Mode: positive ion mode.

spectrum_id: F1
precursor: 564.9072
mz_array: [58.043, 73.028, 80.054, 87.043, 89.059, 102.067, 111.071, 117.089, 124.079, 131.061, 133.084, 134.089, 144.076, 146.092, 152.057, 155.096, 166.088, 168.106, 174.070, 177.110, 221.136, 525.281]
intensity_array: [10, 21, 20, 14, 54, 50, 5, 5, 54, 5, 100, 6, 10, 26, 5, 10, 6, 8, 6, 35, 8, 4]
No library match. No confident formula. By mass alone: 117.089 C6H13O2+, 89.059 C4H9O2+, 87.043 C4H7O2+. Often a marker: 89.059 (polyethylene glycol unit); isomers are possible. Eluted at 293 s.

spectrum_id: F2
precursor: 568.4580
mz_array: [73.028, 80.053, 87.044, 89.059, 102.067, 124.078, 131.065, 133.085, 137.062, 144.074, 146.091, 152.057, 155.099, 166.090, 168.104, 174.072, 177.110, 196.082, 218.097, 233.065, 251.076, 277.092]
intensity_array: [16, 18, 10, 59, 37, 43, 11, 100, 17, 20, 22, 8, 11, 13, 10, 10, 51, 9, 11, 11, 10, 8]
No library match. No confident formula. By mass alone: 89.059 C4H9O2+, 73.028 C3H5O2+. Often a marker: 89.059 (polyethylene glycol unit); isomers are possible. Eluted at 297 s.

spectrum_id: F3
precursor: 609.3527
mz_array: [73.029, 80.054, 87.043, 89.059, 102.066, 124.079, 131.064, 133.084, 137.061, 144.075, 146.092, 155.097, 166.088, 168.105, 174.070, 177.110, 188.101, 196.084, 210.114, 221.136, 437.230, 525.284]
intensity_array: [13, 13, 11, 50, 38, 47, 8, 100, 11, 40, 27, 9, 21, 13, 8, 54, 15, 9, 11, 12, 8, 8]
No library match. No confident formula. By mass alone: 144.075 C5H10N3O2+, 89.059 C4H9O2+, 87.043 C4H7O2+. Often a marker: 89.059 (polyethylene glycol unit); isomers are possible. Eluted at 294 s.

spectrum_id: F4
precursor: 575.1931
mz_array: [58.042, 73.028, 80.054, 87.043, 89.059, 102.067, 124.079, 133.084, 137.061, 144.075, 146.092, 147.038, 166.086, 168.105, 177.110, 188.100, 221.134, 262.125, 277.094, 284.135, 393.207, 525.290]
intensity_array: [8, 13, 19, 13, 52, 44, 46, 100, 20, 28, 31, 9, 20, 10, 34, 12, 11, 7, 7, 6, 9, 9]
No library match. No confident formula. By mass alone: 144.075 C5H10N3O2+, 89.059 C4H9O2+, 87.043 C4H7O2+. Often a marker: 89.059 (polyethylene glycol unit); isomers are possible. Eluted at 297 s.

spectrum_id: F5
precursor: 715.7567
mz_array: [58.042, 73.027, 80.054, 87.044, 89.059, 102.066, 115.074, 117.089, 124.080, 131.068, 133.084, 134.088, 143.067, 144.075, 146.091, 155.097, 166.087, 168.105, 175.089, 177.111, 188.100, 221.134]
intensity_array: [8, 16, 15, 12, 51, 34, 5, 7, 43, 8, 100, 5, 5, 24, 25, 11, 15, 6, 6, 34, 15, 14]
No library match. No confident formula. By mass alone: 144.075 C5H10N3O2+, 89.059 C4H9O2+, 73.027 C3H5O2+. Often a marker: 89.059 (polyethylene glycol unit); isomers are possible. Eluted at 296 s.

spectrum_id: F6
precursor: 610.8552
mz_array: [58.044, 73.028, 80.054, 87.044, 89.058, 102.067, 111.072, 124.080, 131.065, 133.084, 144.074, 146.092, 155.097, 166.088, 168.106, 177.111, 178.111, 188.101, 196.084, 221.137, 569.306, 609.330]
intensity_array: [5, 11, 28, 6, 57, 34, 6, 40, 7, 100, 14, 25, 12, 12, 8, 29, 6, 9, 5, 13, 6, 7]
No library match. No confident formula. By mass alone: 89.058 C4H9O2+, 73.028 C3H5O2+. Often a marker: 89.058 (polyethylene glycol unit); isomers are possible. Eluted at 273 s.

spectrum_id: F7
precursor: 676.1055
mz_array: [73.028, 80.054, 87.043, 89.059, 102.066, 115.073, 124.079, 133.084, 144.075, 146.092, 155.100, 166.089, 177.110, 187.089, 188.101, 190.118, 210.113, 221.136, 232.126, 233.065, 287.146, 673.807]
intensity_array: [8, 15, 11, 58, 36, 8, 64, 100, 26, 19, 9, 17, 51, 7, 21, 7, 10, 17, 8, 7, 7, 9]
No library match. No confident formula. By mass alone: 144.075 C5H10N3O2+, 89.059 C4H9O2+, 87.043 C4H7O2+. Often a marker: 89.059 (polyethylene glycol unit); isomers are possible. Eluted at 298 s.

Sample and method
Source: Homo sapiens
Instrument: impact
Clinical group: inflammatory bowel disease
Material: intestinal biopsy
Repository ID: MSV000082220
